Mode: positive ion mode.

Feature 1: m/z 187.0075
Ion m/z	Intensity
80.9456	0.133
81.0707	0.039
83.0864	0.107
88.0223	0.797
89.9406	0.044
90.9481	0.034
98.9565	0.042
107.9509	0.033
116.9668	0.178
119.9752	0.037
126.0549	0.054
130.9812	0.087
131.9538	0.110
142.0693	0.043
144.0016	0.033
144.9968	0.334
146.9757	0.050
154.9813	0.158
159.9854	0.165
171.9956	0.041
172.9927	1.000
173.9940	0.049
Neutral losses: C2H2O to 144.9968. The spectrum may be mixed. Elutes at 28.5 min. Collision energy 30.

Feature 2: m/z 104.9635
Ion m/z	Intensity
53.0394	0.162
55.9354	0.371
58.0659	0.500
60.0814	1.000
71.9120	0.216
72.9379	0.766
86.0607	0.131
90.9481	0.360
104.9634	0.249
Probably not a sample metabolite as such: iron adduct ion, FeCH5O2+. Elutes at 28.5 min. Collision energy 30.

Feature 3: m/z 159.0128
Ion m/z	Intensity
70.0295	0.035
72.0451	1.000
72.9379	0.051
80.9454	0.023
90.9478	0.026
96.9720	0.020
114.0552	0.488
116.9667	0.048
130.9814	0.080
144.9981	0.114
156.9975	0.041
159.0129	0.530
Reads as inorganic or metal-containing ion. This scan alone may not settle the call. Elutes at 28.5 min. Collision energy 30.

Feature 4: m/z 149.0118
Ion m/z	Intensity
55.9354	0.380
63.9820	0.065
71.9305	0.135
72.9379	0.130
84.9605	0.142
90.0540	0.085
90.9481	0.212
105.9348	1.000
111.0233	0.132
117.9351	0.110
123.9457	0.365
Reads as inorganic or metal-containing ion. Elutes at 28.5 min. Collision energy 30.

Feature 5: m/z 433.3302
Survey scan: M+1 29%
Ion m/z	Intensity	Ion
57.0710	0.533	C4H9+
71.0863	1.000	C5H11+
85.1017	0.657	C6H13+
112.1063	0.066
149.0231	0.826	C8H5O3+
157.0292	0.057
190.8856	0.054
211.2619	0.060
Best ion formula, uncertain: C27H45O4+. This spectrum alone may not be enough to confirm it. Elutes at 28.5 min. Collision energy 30.

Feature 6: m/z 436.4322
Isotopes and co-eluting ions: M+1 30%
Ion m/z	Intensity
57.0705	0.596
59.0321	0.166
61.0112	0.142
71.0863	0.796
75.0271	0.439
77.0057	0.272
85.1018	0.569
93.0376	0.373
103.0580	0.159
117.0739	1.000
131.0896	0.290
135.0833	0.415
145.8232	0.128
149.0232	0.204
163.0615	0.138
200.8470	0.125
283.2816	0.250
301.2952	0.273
Low-mass fragments fit 85.1018 C6H13+, 71.0863 C5H11+, 57.0705 C4H9+. Elutes at 28.5 min. Collision energy 30.

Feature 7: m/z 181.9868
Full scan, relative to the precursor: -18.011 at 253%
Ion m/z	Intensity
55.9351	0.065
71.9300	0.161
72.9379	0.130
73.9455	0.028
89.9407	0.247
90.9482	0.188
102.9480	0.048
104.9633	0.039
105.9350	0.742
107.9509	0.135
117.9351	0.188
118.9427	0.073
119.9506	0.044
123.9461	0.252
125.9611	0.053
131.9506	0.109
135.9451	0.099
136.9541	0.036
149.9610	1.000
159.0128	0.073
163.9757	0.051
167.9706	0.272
Reads as inorganic or metal-containing ion. Elutes at 28.5 min. Collision energy 30.

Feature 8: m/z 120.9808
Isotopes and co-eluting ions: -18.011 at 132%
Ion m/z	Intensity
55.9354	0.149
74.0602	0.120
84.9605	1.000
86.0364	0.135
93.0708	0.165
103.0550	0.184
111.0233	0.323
Reads as inorganic or metal-containing ion. This scan alone may not settle the call. Elutes at 28.5 min. Collision energy 30.

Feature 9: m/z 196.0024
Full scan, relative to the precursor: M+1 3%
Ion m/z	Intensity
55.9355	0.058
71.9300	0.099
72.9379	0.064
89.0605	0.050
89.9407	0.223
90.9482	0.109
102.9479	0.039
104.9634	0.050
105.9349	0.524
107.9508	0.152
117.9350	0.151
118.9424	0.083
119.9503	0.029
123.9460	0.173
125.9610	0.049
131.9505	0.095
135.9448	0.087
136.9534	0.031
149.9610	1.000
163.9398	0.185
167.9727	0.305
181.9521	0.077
Reads as inorganic or metal-containing ion. Elutes at 28.5 min. Collision energy 30.

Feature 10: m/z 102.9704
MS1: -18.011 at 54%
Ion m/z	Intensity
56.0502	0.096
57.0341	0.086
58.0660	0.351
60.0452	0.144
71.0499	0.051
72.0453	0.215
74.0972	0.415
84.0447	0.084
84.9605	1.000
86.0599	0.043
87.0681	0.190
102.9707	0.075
Neutral losses: H2O to 84.9605. Elutes at 28.5 min. Collision energy 30.

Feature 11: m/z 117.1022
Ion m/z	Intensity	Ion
56.0502	0.083	C3H6N+ (C2H7NO lost)
70.0657	0.353	C4H8N+ (CH5NO lost)
72.0452	1.000	C3H6NO+ (C2H7N lost)
84.0447	0.067
84.9605	0.472
88.0764	0.248	C4H10NO+ (CH3N lost)
99.9347	0.048
102.9707	0.052
117.1014	0.056	C5H13N2O+ (precursor)
Likely formula C5H12N2O ([M+H]+, ion C5H13N2O+). The spectrum may be mixed. Elutes at 28.5 min. Collision energy 30.
Ranked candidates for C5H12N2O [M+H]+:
  Tetramethylurea, CN(C)C(=O)N(C)C, p=0.56
  something else, p=0.44

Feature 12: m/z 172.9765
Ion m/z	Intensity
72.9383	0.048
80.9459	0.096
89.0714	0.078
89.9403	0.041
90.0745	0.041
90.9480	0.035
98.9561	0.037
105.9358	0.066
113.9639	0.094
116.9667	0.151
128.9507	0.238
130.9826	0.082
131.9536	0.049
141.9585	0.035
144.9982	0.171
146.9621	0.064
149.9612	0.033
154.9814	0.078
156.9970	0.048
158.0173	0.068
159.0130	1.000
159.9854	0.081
Reads as inorganic or metal-containing ion. Elutes at 28.5 min. Collision energy 30.

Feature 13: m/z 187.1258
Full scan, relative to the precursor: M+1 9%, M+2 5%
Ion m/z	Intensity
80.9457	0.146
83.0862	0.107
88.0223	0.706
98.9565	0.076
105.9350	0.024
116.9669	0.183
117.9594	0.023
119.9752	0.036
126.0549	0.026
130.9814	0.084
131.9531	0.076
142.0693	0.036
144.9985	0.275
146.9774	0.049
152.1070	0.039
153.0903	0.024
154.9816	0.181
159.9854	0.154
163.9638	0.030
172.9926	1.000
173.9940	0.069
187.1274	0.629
Likely formula C9H18N2S ([M+H]+, ion C9H19N2S+). Much of the strong signal is not assigned to this ion. Elutes at 28.6 min. Collision energy 30.

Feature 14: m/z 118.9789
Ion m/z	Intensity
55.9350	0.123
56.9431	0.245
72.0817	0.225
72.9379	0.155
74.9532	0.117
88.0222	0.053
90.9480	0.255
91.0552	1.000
Reads as inorganic or metal-containing ion. The spectrum may be mixed. Elutes at 28.6 min. Collision energy 30.

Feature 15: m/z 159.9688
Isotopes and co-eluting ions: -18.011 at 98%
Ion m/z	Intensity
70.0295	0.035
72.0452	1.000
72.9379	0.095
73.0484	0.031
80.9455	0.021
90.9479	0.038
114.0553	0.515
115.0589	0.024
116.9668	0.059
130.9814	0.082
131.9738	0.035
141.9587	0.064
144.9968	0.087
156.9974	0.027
Reads as inorganic or metal-containing ion. This scan alone may not settle the call. Elutes at 28.6 min. Collision energy 30.

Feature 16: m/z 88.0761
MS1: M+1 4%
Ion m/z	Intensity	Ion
56.0502	0.008
60.0451	0.006
68.0504	0.005
70.0657	0.257	C4H8N+ (H2O lost)
72.0452	0.008
72.9988	0.018
88.0762	1.000	C4H10NO+ (precursor)
The ion is C4H10NO+. Elutes at 28.6 min. Collision energy 30.
Ranked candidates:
  Diethanolamine, OCCNCCO as [M+H-H2O]+, p=0.28
  1,2-dimethylaziridin-2-ol, CN1CC1(C)O as [M+H]+, p=0.05
  2-(1-Aziridinyl)ethanol, OCCN1CC1 as [M+H]+, p=0.04
  something else, p=0.63

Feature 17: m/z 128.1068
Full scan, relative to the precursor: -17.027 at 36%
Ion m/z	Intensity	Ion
55.0548	0.371	C4H7+ (C3H7NO lost)
62.0679	0.257
63.9698	0.262
82.0657	0.879	C5H8N+ (C2H6O lost)
83.0862	1.000	C6H11+ (CH3NO lost)
100.0760	0.580	C5H10NO+ (C2H4 lost)
Likely formula C7H13NO ([M+H]+, ion C7H14NO+). Elutes at 28.6 min. Collision energy 30.
Ranked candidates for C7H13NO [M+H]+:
  N-Cyclohexylformamide, O=CNC1CCCCC1, p=0.25
  Cyclohexanecarboxamide, NC(=O)C1CCCCC1, p=0.04
  something else, p=0.71

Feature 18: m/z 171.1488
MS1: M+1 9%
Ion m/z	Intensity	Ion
55.0551	0.009
69.0707	0.010
72.0451	0.165	C3H6NO+ (C6H13N lost)
83.0861	0.036	C6H11+ (C3H8N2O lost)
89.0716	0.410	C3H9N2O+ (C6H10 lost)
92.0503	0.021	C6H6N+ (C3H13NO lost)
93.0574	0.021
125.0966	0.009
157.0175	0.031
158.0172	0.021
171.1492	1.000	C9H19N2O+ (precursor)
Tentatively 3-Cyclohexyl-1,1-dimethylurea, CN(C)C(=O)NC1CCCCC1 (C9H18N2O, [M+H]+). Elutes at 28.6 min. Collision energy 30.
Ranked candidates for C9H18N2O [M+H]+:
  3-Cyclohexyl-1,1-dimethylurea, CN(C)C(=O)NC1CCCCC1, p=0.65
  something else, p=0.35

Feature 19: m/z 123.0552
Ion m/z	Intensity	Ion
51.9995	0.016
67.0552	0.019	C5H7+ (CN2O lost)
80.0504	0.091	C5H6N+ (HNCO lost)
81.0707	0.023
90.9037	0.030
95.0494	0.056
96.0450	0.047	C5H6NO+ (HCN lost)
123.0558	1.000	C6H7N2O+ (precursor)
Tentatively Nicotinamide, NC(=O)c1cccnc1 or a related isomer (C6H6N2O, [M+H]+). Likely class: Pyridines and derivatives. Elutes at 28.6 min. Collision energy 30.
Ranked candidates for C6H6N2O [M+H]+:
  Nicotinamide, NC(=O)c1cccnc1, p=0.40
  something else, p=0.60

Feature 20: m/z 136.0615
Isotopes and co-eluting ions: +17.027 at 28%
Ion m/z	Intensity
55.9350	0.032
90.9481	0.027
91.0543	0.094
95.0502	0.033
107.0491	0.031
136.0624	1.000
Best ion formula, uncertain: C5H6N5+. This scan alone may not settle the call. Elutes at 28.6 min. Collision energy 30.

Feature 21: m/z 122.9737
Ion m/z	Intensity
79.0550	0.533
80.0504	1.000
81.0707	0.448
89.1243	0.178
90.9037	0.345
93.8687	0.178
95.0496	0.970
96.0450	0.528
Not annotated. Elutes at 28.6 min. Collision energy 30.

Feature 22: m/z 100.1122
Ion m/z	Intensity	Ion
55.0553	0.904	C4H7+ (C2H7N lost)
56.0502	0.188	C3H6N+ (C3H8 lost)
57.0533	0.092
58.0295	0.392
59.0498	0.200
69.0342	0.113
71.0499	0.153
72.0452	0.301
81.0707	0.099
82.0290	0.192
83.0863	1.000	C6H11+ (NH3 lost)
92.0714	0.094
Best ion formula, uncertain: C6H14N+. This spectrum alone may not be enough to confirm it. Elutes at 28.6 min. Collision energy 30.
Ranked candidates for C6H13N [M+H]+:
  Cyclohexylamine, NC1CCCCC1, p=0.34
  something else, p=0.66

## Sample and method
Species: Homo sapiens
Mass spectrometer: Agilent 6545 QTOF
Strain: MDA-MB-231
Material: breast cancer cells
Extract: 80% methanol
Genotype: control (empty vector)
Sample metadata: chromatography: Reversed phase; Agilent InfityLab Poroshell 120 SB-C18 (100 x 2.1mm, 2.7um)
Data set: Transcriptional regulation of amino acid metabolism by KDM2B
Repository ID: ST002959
